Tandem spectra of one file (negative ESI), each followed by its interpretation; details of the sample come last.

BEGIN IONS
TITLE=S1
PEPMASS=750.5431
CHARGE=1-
78.742 5
79.368 5
81.234 5
303.233 100 C20H31O2-
464.314 14 C23H47NO6P-
END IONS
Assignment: C43H77NO7P-; most likely C43H78NO7P as [M-H]-. No structure assigned. Likely class: Glycerophospholipids. RT 14.9 min. Collision energy 30.

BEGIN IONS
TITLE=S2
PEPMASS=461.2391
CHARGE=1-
51.381 12
55.524 14
59.014 100 C2H3O2-
99.045 16 C5H7O2-
108.510 13
247.943 15
END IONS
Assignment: Composition C22H37O10-; not identified further. A better scan would help confirm this. The spectrum may be mixed. RT 15.0 min. Collision energy 30.

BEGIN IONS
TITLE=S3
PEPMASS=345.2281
57.035 13 C3H5O-
59.014 100 C2H3O2-
87.008 19 C3H3O3-
97.066 11 C6H9O-
113.061 11 C6H9O2-
327.220 12
END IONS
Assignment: Ion formula probably C18H33O6-. The spectrum may be mixed. RT 14.6 min. Collision energy 30.

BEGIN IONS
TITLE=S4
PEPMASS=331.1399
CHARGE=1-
50.343 6
59.014 100 C2H3O2-
59.678 8
65.111 9
99.479 7
271.120 18 C13H19O6- (loss of C2H4O2)
END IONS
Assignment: Composition C15H23O8-; not identified further. RT 14.9 min. Collision energy 30.

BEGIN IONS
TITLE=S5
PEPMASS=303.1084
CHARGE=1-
57.035 21 C3H5O-
59.014 100 C2H3O2-
87.009 35 C3H3O3-
178.134 19
268.184 16
303.105 22 C13H19O8- precursor
END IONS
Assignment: Ion formula probably C13H19O8-. The spectrum may be mixed. RT 15.0 min. Collision energy 30.

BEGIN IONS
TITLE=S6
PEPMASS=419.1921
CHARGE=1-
59.014 100 C2H3O2-
97.066 36 C6H9O-
113.061 39 C6H9O2-
234.173 19
END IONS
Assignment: Composition C19H31O10-; not identified further. A better scan would help confirm this. The spectrum may be mixed. RT 14.8 min. Collision energy 30.

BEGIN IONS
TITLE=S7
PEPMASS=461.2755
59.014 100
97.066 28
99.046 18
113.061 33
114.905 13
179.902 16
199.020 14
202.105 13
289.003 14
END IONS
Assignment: No confident formula. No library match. The spectrum may be mixed. RT 14.7 min. Collision energy 30.

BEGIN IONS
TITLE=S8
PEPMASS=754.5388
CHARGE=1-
93.992 9
277.218 100 C18H29O2-
297.281 33 C19H37O2-
537.026 9
754.541 9 C42H77NO8P- precursor
END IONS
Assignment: Ion formula probably C42H77NO8P-. RT 14.5 min. Collision energy 30.

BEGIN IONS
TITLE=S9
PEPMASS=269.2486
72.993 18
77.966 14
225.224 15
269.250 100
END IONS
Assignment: Ion formula probably C17H33O2-. Possibly formed in the source. The spectrum may be mixed. RT 15.0 min. Collision energy 30.

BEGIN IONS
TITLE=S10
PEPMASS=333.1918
57.035 19 C3H5O-
59.014 100 C2H3O2-
87.009 38 C3H3O3-
95.050 16 C6H7O-
113.061 24 C6H9O2-
143.072 18 C7H11O3-
166.800 17
333.194 25 C16H29O7- precursor
END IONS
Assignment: Ion formula probably C16H29O7-. A better scan would help confirm this. The spectrum may be mixed. RT 14.9 min. Collision energy 30.

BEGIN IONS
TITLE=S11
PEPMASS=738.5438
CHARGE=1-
100.934 16
279.233 100 C18H31O2-
281.250 18
303.232 73 C20H31O2-
303.708 14
349.127 16
428.149 14
452.316 16
534.678 15
END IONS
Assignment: Ion formula probably C42H77NO7P-. A better scan would help confirm this. RT 14.5 min. Collision energy 30.

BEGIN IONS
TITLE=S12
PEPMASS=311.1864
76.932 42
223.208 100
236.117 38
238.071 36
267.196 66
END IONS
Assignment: Composition C17H27O5-; not identified further. The spectrum may be mixed. RT 14.7 min. Collision energy 30.

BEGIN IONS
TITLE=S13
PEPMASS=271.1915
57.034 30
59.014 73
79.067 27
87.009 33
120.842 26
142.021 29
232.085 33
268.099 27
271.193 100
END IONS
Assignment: Ion formula probably C15H27O4-. The spectrum may be mixed. RT 14.8 min. Collision energy 30.

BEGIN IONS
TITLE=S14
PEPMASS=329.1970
59.014 100 C2H3O2-
87.009 44 C3H3O3-
119.017 21
143.071 48 C7H11O3-
262.716 22
END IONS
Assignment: Ion formula probably C17H29O6-. The spectrum may be mixed. RT 14.8 min. Collision energy 30.

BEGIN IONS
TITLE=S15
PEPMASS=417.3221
59.014 100 C2H3O2-
87.009 12 C3H3O3-
113.061 12 C6H9O2-
140.037 8
END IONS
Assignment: Ion formula probably C23H45O6-. The spectrum may be mixed. RT 14.6 min. Collision energy 30.

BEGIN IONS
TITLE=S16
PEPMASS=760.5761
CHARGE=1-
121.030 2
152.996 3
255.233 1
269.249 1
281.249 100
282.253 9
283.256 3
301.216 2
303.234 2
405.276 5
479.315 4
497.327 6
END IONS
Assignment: Likely the lipid PC 34:1 (C42H82NO8P, [M-H]-). What was isolated is the M+2 isotope of that ion. RT 14.5 min. Collision energy 30.

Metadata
Organism or sample type: Caenorhabditis elegans
MS platform: Thermo Orbitrap ID-X Tribrid
Sample: material: whole worms (day 1 adults); time: day 1 adult; medium: NGM plates with OP50, 51 mM NaCl; genotype: osm-8(dr170) mutant; method: negative mode lipidomics, C18; sample source: C.Elegans tissue
Study: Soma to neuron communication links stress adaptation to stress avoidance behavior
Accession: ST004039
